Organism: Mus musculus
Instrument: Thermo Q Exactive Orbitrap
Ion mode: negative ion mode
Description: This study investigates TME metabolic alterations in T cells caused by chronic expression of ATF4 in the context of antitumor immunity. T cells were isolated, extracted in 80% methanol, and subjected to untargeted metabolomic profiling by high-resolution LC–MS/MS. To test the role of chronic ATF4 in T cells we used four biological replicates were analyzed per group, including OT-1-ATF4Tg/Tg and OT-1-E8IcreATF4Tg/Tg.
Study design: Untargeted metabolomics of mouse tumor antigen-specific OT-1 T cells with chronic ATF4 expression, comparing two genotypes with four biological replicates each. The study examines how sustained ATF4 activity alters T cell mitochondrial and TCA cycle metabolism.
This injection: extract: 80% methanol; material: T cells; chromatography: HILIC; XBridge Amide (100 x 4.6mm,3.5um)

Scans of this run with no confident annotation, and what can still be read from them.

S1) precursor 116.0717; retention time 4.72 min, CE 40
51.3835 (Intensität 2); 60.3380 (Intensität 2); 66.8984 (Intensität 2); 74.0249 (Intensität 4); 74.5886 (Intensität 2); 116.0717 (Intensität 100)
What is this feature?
Ion formula C5H10NO2-; adduct and structure open. A better scan would help confirm this.

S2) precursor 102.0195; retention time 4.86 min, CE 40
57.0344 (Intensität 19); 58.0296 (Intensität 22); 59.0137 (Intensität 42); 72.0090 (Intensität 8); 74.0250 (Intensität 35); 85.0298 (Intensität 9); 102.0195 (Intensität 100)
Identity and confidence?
Tentatively N-formylglycine, O=CNCC(=O)O (C3H5NO3, [M-H]-). Likely class: Carboxylic acids and derivatives. Estimated probability 0.70.
Structure candidates for C3H5NO3 [M-H]-, most likely first: 0.70 N-formylglycine, O=CNCC(=O)O | 0.30 none of these
Peaks: 58.0296 C2H4NO- loss of CO2 | 59.0137 C2H3O2- loss of HNCO | 72.0090 C2H2NO2- loss of CH2O | 74.0250 C2H4NO2- loss of CO | 102.0195 precursor

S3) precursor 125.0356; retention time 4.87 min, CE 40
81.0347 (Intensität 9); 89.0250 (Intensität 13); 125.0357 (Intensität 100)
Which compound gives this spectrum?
Best ion formula, uncertain: C5H5N2O2-.

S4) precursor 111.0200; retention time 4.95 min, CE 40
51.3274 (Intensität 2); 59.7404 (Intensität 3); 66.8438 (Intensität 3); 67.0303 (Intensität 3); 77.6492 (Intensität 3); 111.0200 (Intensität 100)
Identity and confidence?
Ion formula C4H3N2O2-; adduct and structure open. A better scan would help confirm this.

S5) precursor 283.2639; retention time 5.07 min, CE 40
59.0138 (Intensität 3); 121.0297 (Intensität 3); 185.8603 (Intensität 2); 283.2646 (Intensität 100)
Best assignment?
Ion formula C18H35O2-; adduct and structure open.

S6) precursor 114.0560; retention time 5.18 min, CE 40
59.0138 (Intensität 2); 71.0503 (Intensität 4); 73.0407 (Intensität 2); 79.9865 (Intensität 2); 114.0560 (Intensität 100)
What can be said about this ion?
Ion C5H8NO2-, likely [M-H]- of C5H9NO2; structure open. Estimated probability 0.78.
Structure candidates for C5H9NO2 [M-H]-, most likely first: 0.08 2-(hydroxymethylidene)butanamide, CCC(=CO)C(N)=O | 0.06 2-formylbutanamide, CCC(C=O)C(N)=O | 0.86 none of these
Peaks: 59.0138 C2H3O2- loss of C3H5N | 71.0503 C4H7O- loss of HNCO | 114.0560 precursor

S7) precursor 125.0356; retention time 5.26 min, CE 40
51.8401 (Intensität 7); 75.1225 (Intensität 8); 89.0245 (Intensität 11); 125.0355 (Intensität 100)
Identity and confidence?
Ion formula C5H5N2O2-; adduct and structure open. A better scan would help confirm this.

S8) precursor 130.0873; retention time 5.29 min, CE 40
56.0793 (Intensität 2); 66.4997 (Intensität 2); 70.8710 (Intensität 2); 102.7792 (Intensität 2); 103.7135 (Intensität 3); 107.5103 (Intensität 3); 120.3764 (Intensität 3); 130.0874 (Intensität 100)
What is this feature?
Ion formula C6H12NO2-; adduct and structure open. A better scan would help confirm this.

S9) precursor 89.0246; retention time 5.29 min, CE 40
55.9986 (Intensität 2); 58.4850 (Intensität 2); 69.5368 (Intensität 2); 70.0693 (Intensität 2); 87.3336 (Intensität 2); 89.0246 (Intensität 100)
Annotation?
Ion formula C3H5O3-; adduct and structure open. Possibly formed in the source.

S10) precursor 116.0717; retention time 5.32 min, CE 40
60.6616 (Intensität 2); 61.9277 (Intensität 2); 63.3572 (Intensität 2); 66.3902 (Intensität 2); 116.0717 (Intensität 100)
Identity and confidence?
Ion formula C5H10NO2-; adduct and structure open. A better scan would help confirm this.

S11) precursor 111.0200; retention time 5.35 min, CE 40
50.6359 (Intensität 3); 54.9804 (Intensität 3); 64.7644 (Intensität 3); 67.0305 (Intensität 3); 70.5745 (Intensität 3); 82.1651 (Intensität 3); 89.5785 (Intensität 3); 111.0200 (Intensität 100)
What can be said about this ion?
Ion formula C4H3N2O2-; adduct and structure open. A better scan would help confirm this.

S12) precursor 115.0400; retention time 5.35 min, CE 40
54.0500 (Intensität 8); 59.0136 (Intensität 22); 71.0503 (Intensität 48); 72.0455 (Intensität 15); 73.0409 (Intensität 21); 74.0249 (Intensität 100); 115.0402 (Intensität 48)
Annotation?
Ion formula C5H7O3-; adduct and structure open.

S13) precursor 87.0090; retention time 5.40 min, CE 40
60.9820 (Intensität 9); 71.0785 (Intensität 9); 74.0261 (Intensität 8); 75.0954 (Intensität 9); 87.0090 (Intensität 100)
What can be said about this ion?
Best ion formula, uncertain: C3H3O3-. A better scan would help confirm this.

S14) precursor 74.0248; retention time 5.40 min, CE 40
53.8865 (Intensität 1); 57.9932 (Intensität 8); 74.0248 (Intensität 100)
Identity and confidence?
Ion formula C2H4NO2-; adduct and structure open. Likely class: Carboxylic acids and derivatives. A better scan would help confirm this. Estimated probability 0.90.
Structure candidates for C2H5NO2 [M-H]-, most likely first: 0.33 Acetohydroxamic acid, CC(=O)NO | 0.04 Glycine, NCC(=O)O | 0.63 none of these
Peaks: 57.9932 CNO2- loss of CH4 | 74.0248 precursor

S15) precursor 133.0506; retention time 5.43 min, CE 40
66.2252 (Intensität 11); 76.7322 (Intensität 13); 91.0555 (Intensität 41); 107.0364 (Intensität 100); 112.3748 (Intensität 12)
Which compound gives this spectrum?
Best ion formula, uncertain: C5H9O4-.

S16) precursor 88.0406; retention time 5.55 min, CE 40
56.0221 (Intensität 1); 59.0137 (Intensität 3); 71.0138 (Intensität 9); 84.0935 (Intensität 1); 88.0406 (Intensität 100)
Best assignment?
Ion C3H6NO2-, likely [M-H]- of C3H7NO2; structure open. Estimated probability 0.75.
Structure candidates for C3H7NO2 [M-H]-, most likely first: 0.30 Alanine, CC(N)C(=O)O | 0.22 beta-Alanine, NCCC(=O)O | 0.03 Lactamide, CC(O)C(N)=O | 0.45 none of these
Peaks: 59.0137 C2H3O2- loss of CH3N | 71.0138 C3H3O2- loss of NH3 | 88.0406 precursor

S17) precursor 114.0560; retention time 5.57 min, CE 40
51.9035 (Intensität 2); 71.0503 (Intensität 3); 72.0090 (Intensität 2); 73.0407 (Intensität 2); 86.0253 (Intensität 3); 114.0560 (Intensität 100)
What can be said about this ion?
Ion C5H8NO2-, likely [M-H]- of C5H9NO2; structure open. Estimated probability 0.86.
Peaks: 71.0503 C4H7O- loss of HNCO | 72.0090 C2H2NO2- loss of C3H6 | 86.0253 C3H4NO2- loss of C2H4 | 114.0560 precursor

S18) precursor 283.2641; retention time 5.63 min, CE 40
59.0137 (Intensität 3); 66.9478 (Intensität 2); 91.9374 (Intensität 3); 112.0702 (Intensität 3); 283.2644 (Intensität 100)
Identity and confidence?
Ion C18H35O2-, likely [M-H]- of C18H36O2; structure open.

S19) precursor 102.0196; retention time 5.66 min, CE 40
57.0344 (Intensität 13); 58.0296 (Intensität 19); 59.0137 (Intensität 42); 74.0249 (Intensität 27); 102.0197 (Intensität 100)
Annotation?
Tentatively N-formylglycine, O=CNCC(=O)O (C3H5NO3, [M-H]-). Likely class: Carboxylic acids and derivatives. Estimated probability 0.68.
Structure candidates for C3H5NO3 [M-H]-, most likely first: 0.68 N-formylglycine, O=CNCC(=O)O | 0.32 none of these
Peaks: 58.0296 C2H4NO- loss of CO2 | 59.0137 C2H3O2- loss of HNCO | 74.0249 C2H4NO2- loss of CO | 102.0197 precursor

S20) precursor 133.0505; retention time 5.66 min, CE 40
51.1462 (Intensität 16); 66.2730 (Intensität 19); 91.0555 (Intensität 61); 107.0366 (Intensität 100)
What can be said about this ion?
Best ion formula, uncertain: C5H9O4-. Some main peaks are unassigned, so the spectrum may be mixed.

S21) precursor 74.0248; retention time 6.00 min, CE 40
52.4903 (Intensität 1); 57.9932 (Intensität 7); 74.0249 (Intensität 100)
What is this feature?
Tentatively Acetohydroxamic acid, CC(=O)NO (C2H5NO2, [M-H]-). A better scan would help confirm this. Estimated probability 0.55.
Structure candidates for C2H5NO2 [M-H]-, most likely first: 0.55 Acetohydroxamic acid, CC(=O)NO | 0.45 none of these
Peaks: 57.9932 CNO2- loss of CH4 | 74.0249 precursor

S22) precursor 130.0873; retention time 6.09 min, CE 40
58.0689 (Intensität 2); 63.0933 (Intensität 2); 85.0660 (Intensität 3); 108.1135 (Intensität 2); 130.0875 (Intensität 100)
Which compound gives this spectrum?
Ion formula C6H12NO2-; adduct and structure open.
